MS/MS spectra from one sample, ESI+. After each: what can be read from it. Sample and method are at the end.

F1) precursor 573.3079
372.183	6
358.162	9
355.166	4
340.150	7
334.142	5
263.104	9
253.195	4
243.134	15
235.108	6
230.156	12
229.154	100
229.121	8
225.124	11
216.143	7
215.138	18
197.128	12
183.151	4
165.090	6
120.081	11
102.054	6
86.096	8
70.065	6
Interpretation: By mass alone: 120.081 C8H10N+, 102.054 C4H8NO2+, 86.096 C5H12N+, 70.065 C4H8N+. RT = 287 s

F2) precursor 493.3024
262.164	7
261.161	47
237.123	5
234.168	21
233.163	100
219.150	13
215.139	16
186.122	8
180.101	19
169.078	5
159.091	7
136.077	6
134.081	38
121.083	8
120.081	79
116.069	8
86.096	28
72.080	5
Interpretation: Tentative composition C25H41N4O6+. Another ion of the same compound would help confirm this. RT = 239 s.
Annotated peaks: 72.080: C4H10N+; 86.096: C5H12N+; 120.081: C8H10N+; 134.081: C5H12NO3+; 159.091: C10H11N2+; 180.101: C10H14NO2+; 215.139: C10H19N2O3+; 237.123: C12H17N2O3+

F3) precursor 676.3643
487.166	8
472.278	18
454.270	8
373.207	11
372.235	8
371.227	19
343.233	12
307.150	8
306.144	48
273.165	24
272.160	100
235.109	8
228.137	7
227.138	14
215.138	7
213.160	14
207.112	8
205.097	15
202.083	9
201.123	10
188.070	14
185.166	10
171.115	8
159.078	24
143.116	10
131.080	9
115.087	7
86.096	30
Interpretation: Tentative composition C32H50N7O9+. RT = 243 s.
Annotated peaks: 86.096: C5H12N+; 115.087: C5H11N2O+; 159.078: C9H9N3+•; 171.115: C13H15+; 188.070: C11H10NO2+; 201.123: C9H17N2O3+; 205.097: C11H13N2O2+; 207.112: C11H15N2O2+; 213.160: C11H21N2O2+; 215.138: C10H19N2O3+; 227.138: C11H19N2O3+; 272.160: C12H22N3O4+; 306.144: C15H20N3O4+; 343.233: C16H31N4O4+; 372.235: C15H30N7O4+; 373.207: C16H29N4O6+

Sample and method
Organism: Acinonyx jubatus
MS platform: maXis
Study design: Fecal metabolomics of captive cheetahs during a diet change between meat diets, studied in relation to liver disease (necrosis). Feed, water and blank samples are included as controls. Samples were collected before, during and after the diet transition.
Sample metadata: time: Pre-transition; material: feces; method: C18 positive ESI maXis; treatment: diet change to new meat diet; health: healthy
Title: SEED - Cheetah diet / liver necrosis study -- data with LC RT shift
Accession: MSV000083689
